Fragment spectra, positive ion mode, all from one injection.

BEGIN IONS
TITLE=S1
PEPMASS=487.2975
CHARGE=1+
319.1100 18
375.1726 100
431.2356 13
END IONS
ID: Tentatively CC(C)(C)c1cc2c(c(C(C)(C)C)c1)OP(=O)(O)Oc1c(cc(C(C)(C)C)cc1C(C)(C)C)C2 (C29H43O4P, [M+H]+). Estimated probability 0.54. Retention time: 5.3 min.
Candidates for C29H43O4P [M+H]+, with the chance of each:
- CC(C)(C)c1cc2c(c(C(C)(C)C)c1)OP(=O)(O)Oc1c(cc(C(C)(C)C)cc1C(C)(C)C)C2 (54%)
- CC(C)(C)c1ccc2c(C(C)(C)C)c1Cc1c(C(C)(C)C)ccc(c1C(C)(C)C)OP(=O)(O)O2 (4%)
- COP1(=O)Oc2c(cc(C(C)(C)C)cc2C(C)(C)C)-c2cc(C(C)(C)C)cc(C(C)(C)C)c2O1 (4%)
- CC(C)(C)c1cc2c(c(C(C)(C)C)c1)Cc1c(cc(C(C)(C)C)cc1C(C)(C)C)OP(=O)(O)O2 (4%)
- not listed (34%)
Peaks:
- 319.1100: C17H20O4P+
- 375.1726: C21H28O4P+
- 431.2356: C25H36O4P+ loss of C4H8

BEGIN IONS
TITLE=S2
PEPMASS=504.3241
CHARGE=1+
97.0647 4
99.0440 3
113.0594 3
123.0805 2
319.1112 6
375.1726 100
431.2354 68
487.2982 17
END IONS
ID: Tentative composition C29H47NO4P+. Estimated probability 0.59. Retention time: 5.3 min.
Candidates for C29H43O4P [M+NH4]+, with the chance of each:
- CC(C)(C)c1cc2c(c(C(C)(C)C)c1)OP(=O)(O)Oc1c(cc(C(C)(C)C)cc1C(C)(C)C)C2 (47%)
- not listed (53%)
Peaks:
- 319.1112: C17H20O4P+
- 375.1726: C21H28O4P+
- 431.2354: C25H36O4P+ loss of C4H11N
- 487.2982: C29H44O4P+ loss of NH3

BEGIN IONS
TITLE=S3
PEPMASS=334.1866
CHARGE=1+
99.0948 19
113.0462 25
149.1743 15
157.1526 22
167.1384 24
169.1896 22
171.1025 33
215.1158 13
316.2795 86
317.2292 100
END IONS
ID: Composition C15H28NO7+; not identified further. A better scan would help confirm this. Retention time: 5.4 min.

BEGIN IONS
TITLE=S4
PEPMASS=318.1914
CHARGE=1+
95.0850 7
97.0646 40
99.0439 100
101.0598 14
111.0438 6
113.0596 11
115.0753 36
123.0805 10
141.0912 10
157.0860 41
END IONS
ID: Likely formula C15H24O6 ([M+NH4]+, ion C15H28NO6+). Estimated probability 0.88. Retention time: 5.4 min.
Candidates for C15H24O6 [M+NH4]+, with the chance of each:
- CC=COC1C(C2COC(C)(C)O2)OC2OC(C)(C)OC21 (11%)
- not listed (89%)
Peaks:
- 95.0850: C7H11+
- 97.0646: C6H9O+
- 99.0439: C5H7O2+
- 101.0598: C5H9O2+
- 111.0438: C6H7O2+
- 113.0596: C6H9O2+
- 115.0753: C6H11O2+
- 123.0805: C8H11O+
- 141.0912: C8H13O2+
- 157.0860: C8H13O3+

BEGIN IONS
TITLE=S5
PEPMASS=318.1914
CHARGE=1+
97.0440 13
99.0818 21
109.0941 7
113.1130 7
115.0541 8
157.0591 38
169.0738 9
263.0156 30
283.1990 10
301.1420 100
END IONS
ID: Composition C15H28NO6+; not identified further. A better scan would help confirm this. Much of the strong signal is not assigned to this ion. Retention time: 5.4 min.

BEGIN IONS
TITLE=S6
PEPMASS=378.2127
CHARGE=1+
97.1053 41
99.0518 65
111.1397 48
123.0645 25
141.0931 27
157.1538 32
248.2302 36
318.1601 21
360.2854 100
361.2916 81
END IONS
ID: Unknown. Retention time: 5.4 min.

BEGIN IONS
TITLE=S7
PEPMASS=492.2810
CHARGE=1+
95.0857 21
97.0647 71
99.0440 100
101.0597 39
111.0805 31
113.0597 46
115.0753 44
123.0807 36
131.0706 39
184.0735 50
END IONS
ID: Ranked ion formulas (unconfirmed): C24H46NO5S2+, score 0.10. Low-mass fragments fit 131.0706 C6H11O3+, 123.0807 C8H11O+, 95.0857 C7H11+. Retention time: 5.4 min.

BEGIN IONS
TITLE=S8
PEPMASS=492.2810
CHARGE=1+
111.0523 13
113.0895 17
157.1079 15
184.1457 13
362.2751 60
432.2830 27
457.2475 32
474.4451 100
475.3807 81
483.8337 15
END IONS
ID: Composition C23H42NO10+; not identified further. A better scan would help confirm this. Retention time: 5.4 min.

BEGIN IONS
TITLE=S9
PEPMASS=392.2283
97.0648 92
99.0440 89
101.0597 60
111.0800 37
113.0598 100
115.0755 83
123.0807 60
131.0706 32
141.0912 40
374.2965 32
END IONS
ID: Tentative composition C18H34NO8+. Estimated probability 0.64. Retention time: 5.5 min.
Peaks:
- 97.0648: C6H9O+
- 99.0440: C5H7O2+
- 101.0597: C5H9O2+
- 111.0800: C7H11O+
- 113.0598: C6H9O2+
- 115.0755: C6H11O2+
- 123.0807: C8H11O+
- 131.0706: C6H11O3+
- 141.0912: C8H13O2+

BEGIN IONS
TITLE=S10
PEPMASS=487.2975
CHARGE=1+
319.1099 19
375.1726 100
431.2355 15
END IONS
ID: Tentatively CC(C)(C)c1cc2c(c(C(C)(C)C)c1)OP(=O)(O)Oc1c(cc(C(C)(C)C)cc1C(C)(C)C)C2 (C29H43O4P, [M+H]+). Likely class: Organic phosphoric acids and derivatives. Estimated probability 0.54. Retention time: 5.5 min.
Candidates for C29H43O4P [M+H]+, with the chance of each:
- CC(C)(C)c1cc2c(c(C(C)(C)C)c1)OP(=O)(O)Oc1c(cc(C(C)(C)C)cc1C(C)(C)C)C2 (54%)
- CC(C)(C)c1ccc2c(C(C)(C)C)c1Cc1c(C(C)(C)C)ccc(c1C(C)(C)C)OP(=O)(O)O2 (4%)
- COP1(=O)Oc2c(cc(C(C)(C)C)cc2C(C)(C)C)-c2cc(C(C)(C)C)cc(C(C)(C)C)c2O1 (4%)
- CC(C)(C)c1cc2c(c(C(C)(C)C)c1)Cc1c(cc(C(C)(C)C)cc1C(C)(C)C)OP(=O)(O)O2 (4%)
- not listed (34%)
Peaks:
- 319.1099: C17H20O4P+
- 375.1726: C21H28O4P+
- 431.2355: C25H36O4P+ loss of C4H8

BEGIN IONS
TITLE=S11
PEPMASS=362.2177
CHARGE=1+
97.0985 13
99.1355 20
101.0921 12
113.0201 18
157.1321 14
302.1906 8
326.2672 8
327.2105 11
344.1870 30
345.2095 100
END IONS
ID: Composition C17H32NO7+; not identified further. A better scan would help confirm this. Much of the strong signal is not assigned to this ion. Retention time: 5.5 min.

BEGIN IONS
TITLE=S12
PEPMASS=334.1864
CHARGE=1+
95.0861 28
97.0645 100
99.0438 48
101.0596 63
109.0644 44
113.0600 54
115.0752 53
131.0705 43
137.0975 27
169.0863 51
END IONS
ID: Likely formula C15H24O7 ([M+NH4]+, ion C15H28NO7+). A better scan would help confirm this. Estimated probability 0.75. Retention time: 5.5 min.
Peaks:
- 95.0861: C7H11+
- 97.0645: C6H9O+
- 99.0438: C5H7O2+
- 101.0596: C5H9O2+
- 109.0644: C7H9O+
- 113.0600: C6H9O2+
- 115.0752: C6H11O2+
- 131.0705: C6H11O3+
- 169.0863: C9H13O3+

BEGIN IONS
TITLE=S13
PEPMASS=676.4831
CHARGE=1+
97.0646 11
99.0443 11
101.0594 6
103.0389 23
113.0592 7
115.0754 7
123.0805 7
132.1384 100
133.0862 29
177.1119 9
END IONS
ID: Ranked ion formulas (unconfirmed): C36H70NO8S+, score 0.14. Low-mass fragments fit 133.0862 C6H13O3+, 132.1384 C7H18NO+, 123.0805 C8H11O+, 115.0754 C6H11O2+, 103.0389 C4H7O3+, 99.0443 C5H7O2+. Commonly read as 133.0862 (polyethylene glycol unit), though other structures fit. Retention time: 5.6 min.

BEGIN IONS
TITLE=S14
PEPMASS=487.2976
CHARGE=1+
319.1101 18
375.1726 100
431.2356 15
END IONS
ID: Tentatively CC(C)(C)c1cc2c(c(C(C)(C)C)c1)OP(=O)(O)Oc1c(cc(C(C)(C)C)cc1C(C)(C)C)C2 (C29H43O4P, [M+H]+). Likely class: Organic phosphoric acids and derivatives. Estimated probability 0.54. Retention time: 5.6 min.
Candidates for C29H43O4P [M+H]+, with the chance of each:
- CC(C)(C)c1cc2c(c(C(C)(C)C)c1)OP(=O)(O)Oc1c(cc(C(C)(C)C)cc1C(C)(C)C)C2 (54%)
- CC(C)(C)c1ccc2c(C(C)(C)C)c1Cc1c(C(C)(C)C)ccc(c1C(C)(C)C)OP(=O)(O)O2 (4%)
- COP1(=O)Oc2c(cc(C(C)(C)C)cc2C(C)(C)C)-c2cc(C(C)(C)C)cc(C(C)(C)C)c2O1 (4%)
- CC(C)(C)c1cc2c(c(C(C)(C)C)c1)Cc1c(cc(C(C)(C)C)cc1C(C)(C)C)OP(=O)(O)O2 (4%)
- not listed (34%)
Peaks:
- 319.1101: C17H20O4P+
- 375.1726: C21H28O4P+
- 431.2356: C25H36O4P+ loss of C4H8

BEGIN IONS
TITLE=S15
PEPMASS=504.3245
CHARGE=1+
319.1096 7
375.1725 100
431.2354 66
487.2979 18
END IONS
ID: Tentative composition C29H47NO4P+. Estimated probability 0.59. Retention time: 5.6 min.
Candidates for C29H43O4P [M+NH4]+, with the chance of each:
- CC(C)(C)c1cc2c(c(C(C)(C)C)c1)OP(=O)(O)Oc1c(cc(C(C)(C)C)cc1C(C)(C)C)C2 (47%)
- not listed (53%)
Peaks:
- 319.1096: C17H20O4P+
- 375.1725: C21H28O4P+
- 431.2354: C25H36O4P+ loss of C4H11N
- 487.2979: C29H44O4P+ loss of NH3

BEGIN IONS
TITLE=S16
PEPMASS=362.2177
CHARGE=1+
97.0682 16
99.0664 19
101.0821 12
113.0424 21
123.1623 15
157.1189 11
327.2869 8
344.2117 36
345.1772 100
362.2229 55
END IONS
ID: Low-mass fragments fit 101.0821 C3H9N4+, 99.0664 C3H7N4+. Retention time: 5.6 min.

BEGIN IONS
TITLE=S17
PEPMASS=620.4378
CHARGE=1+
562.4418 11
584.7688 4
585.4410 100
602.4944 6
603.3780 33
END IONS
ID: Composition C32H62NO10+; not identified further. A better scan would help confirm this. Much of the strong signal is not assigned to this ion. Retention time: 5.7 min.

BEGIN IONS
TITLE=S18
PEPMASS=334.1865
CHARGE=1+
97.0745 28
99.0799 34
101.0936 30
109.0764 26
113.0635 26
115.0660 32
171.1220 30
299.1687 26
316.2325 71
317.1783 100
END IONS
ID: Composition C15H28NO7+; not identified further. A better scan would help confirm this. Retention time: 5.7 min.

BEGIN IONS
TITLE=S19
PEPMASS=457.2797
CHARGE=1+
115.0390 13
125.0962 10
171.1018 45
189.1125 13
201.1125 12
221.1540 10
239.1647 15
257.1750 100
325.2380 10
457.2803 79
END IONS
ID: Tentative composition C24H41O8+. Estimated probability 0.70. Retention time: 5.7 min.
Candidates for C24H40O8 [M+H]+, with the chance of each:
- CC1(C)COC(=O)CCCCCCCC(=O)OCC(C)(C)COC(=O)CCCC(=O)OC1 (in silico) (10%)
- not listed (90%)
Peaks:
- 115.0390: C5H7O3+
- 125.0962: C8H13O+
- 171.1018: C9H15O3+
- 189.1125: C9H17O4+
- 201.1125: C10H17O4+
- 221.1540: C14H21O2+
- 239.1647: C14H23O3+
- 257.1750: C14H25O4+
- 325.2380: C19H33O4+
- 457.2803: C24H41O8+ precursor

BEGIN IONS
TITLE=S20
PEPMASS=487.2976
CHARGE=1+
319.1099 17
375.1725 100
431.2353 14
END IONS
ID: Tentatively CC(C)(C)c1cc2c(c(C(C)(C)C)c1)OP(=O)(O)Oc1c(cc(C(C)(C)C)cc1C(C)(C)C)C2 (C29H43O4P, [M+H]+). Estimated probability 0.54. Retention time: 5.8 min.
Candidates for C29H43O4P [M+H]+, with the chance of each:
- CC(C)(C)c1cc2c(c(C(C)(C)C)c1)OP(=O)(O)Oc1c(cc(C(C)(C)C)cc1C(C)(C)C)C2 (54%)
- CC(C)(C)c1ccc2c(C(C)(C)C)c1Cc1c(C(C)(C)C)ccc(c1C(C)(C)C)OP(=O)(O)O2 (4%)
- COP1(=O)Oc2c(cc(C(C)(C)C)cc2C(C)(C)C)-c2cc(C(C)(C)C)cc(C(C)(C)C)c2O1 (4%)
- CC(C)(C)c1cc2c(c(C(C)(C)C)c1)Cc1c(cc(C(C)(C)C)cc1C(C)(C)C)OP(=O)(O)O2 (4%)
- not listed (34%)
Peaks:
- 319.1099: C17H20O4P+
- 375.1725: C21H28O4P+
- 431.2353: C25H36O4P+ loss of C4H8

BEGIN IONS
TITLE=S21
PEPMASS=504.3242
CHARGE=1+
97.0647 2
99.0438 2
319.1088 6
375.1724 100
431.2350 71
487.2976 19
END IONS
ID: Tentative composition C29H47NO4P+. Estimated probability 0.59. Retention time: 5.8 min.
Candidates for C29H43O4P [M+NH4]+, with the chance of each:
- CC(C)(C)c1cc2c(c(C(C)(C)C)c1)OP(=O)(O)Oc1c(cc(C(C)(C)C)cc1C(C)(C)C)C2 (47%)
- not listed (53%)
Peaks:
- 319.1088: C17H20O4P+
- 375.1724: C21H28O4P+
- 431.2350: C25H36O4P+ loss of C4H11N
- 487.2976: C29H44O4P+ loss of NH3

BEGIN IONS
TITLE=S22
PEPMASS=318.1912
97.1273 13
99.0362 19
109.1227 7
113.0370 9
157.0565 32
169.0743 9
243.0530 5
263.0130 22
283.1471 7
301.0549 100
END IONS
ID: Composition C15H28NO6+; not identified further. A better scan would help confirm this. Retention time: 5.8 min.

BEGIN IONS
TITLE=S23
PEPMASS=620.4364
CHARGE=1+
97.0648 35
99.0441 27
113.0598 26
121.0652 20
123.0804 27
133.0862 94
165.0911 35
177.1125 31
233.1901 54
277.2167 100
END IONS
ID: Tentatively CCCCCCCCc1ccc(OCCOCCOCCOCCOCCOCCOCCOCCOCCO)cc1 or a related isomer (C32H58O10, [M+NH4]+). Estimated probability 0.50. Retention time: 5.8 min.
Candidates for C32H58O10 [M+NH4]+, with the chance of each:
- CCCCCCCCc1ccc(OCCOCCOCCOCCOCCOCCOCCOCCOCCO)cc1 (40%)
- CC(C)CCCCCc1ccc(OCCOCCOCCOCCOCCOCCOCCOCCOCCO)cc1 (7%)
- not listed (53%)
Peaks:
- 97.0648: C6H9O+
- 99.0441: C5H7O2+
- 113.0598: C6H9O2+
- 121.0652: C8H9O+
- 123.0804: C8H11O+
- 133.0862: C6H13O3+
- 165.0911: C10H13O2+
- 177.1125: C8H17O4+
- 233.1901: C16H25O+
- 277.2167: C18H29O2+

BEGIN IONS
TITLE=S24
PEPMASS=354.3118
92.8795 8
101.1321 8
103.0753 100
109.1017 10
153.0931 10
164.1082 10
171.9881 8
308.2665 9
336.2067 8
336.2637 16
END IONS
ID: Ranked ion formulas (unconfirmed): C20H40N3O2+, score 0.26. Low-mass fragments fit 109.1017 C8H13+, 101.1321 C7H17+. Retention time: 5.8 min.

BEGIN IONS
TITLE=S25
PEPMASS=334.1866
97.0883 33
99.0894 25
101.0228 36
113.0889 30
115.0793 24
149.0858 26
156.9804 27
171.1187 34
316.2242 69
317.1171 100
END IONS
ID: Composition C15H28NO7+; not identified further. A better scan would help confirm this. Retention time: 5.9 min.

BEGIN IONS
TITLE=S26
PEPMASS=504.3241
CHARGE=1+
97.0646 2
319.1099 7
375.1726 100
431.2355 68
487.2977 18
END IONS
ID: Tentative composition C29H47NO4P+. Estimated probability 0.59. Retention time: 5.9 min.
Candidates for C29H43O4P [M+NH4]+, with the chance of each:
- CC(C)(C)c1cc2c(c(C(C)(C)C)c1)OP(=O)(O)Oc1c(cc(C(C)(C)C)cc1C(C)(C)C)C2 (47%)
- not listed (53%)
Peaks:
- 319.1099: C17H20O4P+
- 375.1726: C21H28O4P+
- 431.2355: C25H36O4P+ loss of C4H11N
- 487.2977: C29H44O4P+ loss of NH3

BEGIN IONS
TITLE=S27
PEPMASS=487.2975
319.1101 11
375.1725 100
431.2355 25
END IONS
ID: Tentatively CC(C)(C)c1cc2c(c(C(C)(C)C)c1)OP(=O)(O)Oc1c(cc(C(C)(C)C)cc1C(C)(C)C)C2 (C29H43O4P, [M+H]+). Likely class: Organic phosphoric acids and derivatives. Estimated probability 0.52. Retention time: 5.9 min.
Candidates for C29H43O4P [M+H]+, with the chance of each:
- CC(C)(C)c1cc2c(c(C(C)(C)C)c1)OP(=O)(O)Oc1c(cc(C(C)(C)C)cc1C(C)(C)C)C2 (52%)
- CC(C)(C)c1ccc2c(C(C)(C)C)c1Cc1c(C(C)(C)C)ccc(c1C(C)(C)C)OP(=O)(O)O2 (4%)
- COP1(=O)Oc2c(cc(C(C)(C)C)cc2C(C)(C)C)-c2cc(C(C)(C)C)cc(C(C)(C)C)c2O1 (4%)
- CC(C)(C)c1cc2c(c(C(C)(C)C)c1)Cc1c(cc(C(C)(C)C)cc1C(C)(C)C)OP(=O)(O)O2 (4%)
- not listed (36%)
Peaks:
- 319.1101: C17H20O4P+
- 375.1725: C21H28O4P+
- 431.2355: C25H36O4P+ loss of C4H8

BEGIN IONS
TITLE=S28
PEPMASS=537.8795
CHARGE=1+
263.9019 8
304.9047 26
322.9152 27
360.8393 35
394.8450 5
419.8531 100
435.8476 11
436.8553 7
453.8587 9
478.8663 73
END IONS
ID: Likely inorganic or metal-containing ion. Estimated probability 0.80. Retention time: 5.9 min.

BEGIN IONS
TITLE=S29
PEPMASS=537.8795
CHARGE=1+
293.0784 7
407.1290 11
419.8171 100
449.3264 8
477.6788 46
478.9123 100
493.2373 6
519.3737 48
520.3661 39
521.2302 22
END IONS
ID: Likely inorganic or metal-containing ion. A better scan would help confirm this. Estimated probability 0.78. Retention time: 5.9 min.

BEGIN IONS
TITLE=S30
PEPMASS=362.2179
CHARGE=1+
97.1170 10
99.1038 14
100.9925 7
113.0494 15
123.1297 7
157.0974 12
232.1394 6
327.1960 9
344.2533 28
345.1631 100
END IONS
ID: Composition C17H32NO7+; not identified further. A better scan would help confirm this. Much of the strong signal is not assigned to this ion. Retention time: 5.9 min.

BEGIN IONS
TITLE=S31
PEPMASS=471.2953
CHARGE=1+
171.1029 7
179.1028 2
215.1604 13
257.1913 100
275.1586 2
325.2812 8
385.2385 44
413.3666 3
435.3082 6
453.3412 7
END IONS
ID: Tentative composition C25H43O8+. Estimated probability 0.66. Retention time: 6.0 min.
Peaks:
- 257.1913: C18H25O+
- 385.2385: C24H33O4+ loss of CH10O4

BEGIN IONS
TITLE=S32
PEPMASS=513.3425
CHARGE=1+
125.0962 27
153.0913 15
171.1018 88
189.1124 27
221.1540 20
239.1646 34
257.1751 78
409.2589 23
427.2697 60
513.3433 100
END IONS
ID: Tentative composition C28H49O8+. Estimated probability 0.90. Retention time: 6.0 min.
Peaks:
- 125.0962: C8H13O+
- 153.0913: C9H13O2+
- 171.1018: C9H15O3+
- 189.1124: C9H17O4+
- 221.1540: C14H21O2+
- 239.1646: C14H23O3+
- 257.1751: C14H25O4+
- 409.2589: C23H37O6+
- 427.2697: C23H39O7+ loss of C5H10O
- 513.3433: C28H49O8+ precursor

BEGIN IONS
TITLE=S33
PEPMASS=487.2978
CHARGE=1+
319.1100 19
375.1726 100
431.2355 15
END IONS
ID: Tentatively CC(C)(C)c1cc2c(c(C(C)(C)C)c1)OP(=O)(O)Oc1c(cc(C(C)(C)C)cc1C(C)(C)C)C2 (C29H43O4P, [M+H]+). Likely class: Organic phosphoric acids and derivatives. Estimated probability 0.54. Retention time: 6.1 min.
Candidates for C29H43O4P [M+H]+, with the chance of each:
- CC(C)(C)c1cc2c(c(C(C)(C)C)c1)OP(=O)(O)Oc1c(cc(C(C)(C)C)cc1C(C)(C)C)C2 (54%)
- CC(C)(C)c1ccc2c(C(C)(C)C)c1Cc1c(C(C)(C)C)ccc(c1C(C)(C)C)OP(=O)(O)O2 (4%)
- COP1(=O)Oc2c(cc(C(C)(C)C)cc2C(C)(C)C)-c2cc(C(C)(C)C)cc(C(C)(C)C)c2O1 (4%)
- CC(C)(C)c1cc2c(c(C(C)(C)C)c1)Cc1c(cc(C(C)(C)C)cc1C(C)(C)C)OP(=O)(O)O2 (4%)
- not listed (34%)
Peaks:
- 319.1100: C17H20O4P+
- 375.1726: C21H28O4P+
- 431.2355: C25H36O4P+ loss of C4H8

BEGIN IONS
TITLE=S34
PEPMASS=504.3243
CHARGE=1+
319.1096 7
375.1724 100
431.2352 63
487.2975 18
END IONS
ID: Tentative composition C29H47NO4P+. Estimated probability 0.59. Retention time: 6.1 min.
Candidates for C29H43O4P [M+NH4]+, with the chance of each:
- CC(C)(C)c1cc2c(c(C(C)(C)C)c1)OP(=O)(O)Oc1c(cc(C(C)(C)C)cc1C(C)(C)C)C2 (47%)
- not listed (53%)
Peaks:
- 319.1096: C17H20O4P+
- 375.1724: C21H28O4P+
- 431.2352: C25H36O4P+ loss of C4H11N
- 487.2975: C29H44O4P+ loss of NH3

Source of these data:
Organism: Homo sapiens
Instrument: LTQ Velos ETD
Material: blood plasma
Clinical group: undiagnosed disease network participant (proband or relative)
Method: LC-MS/MS lipidomics positive mode
Title: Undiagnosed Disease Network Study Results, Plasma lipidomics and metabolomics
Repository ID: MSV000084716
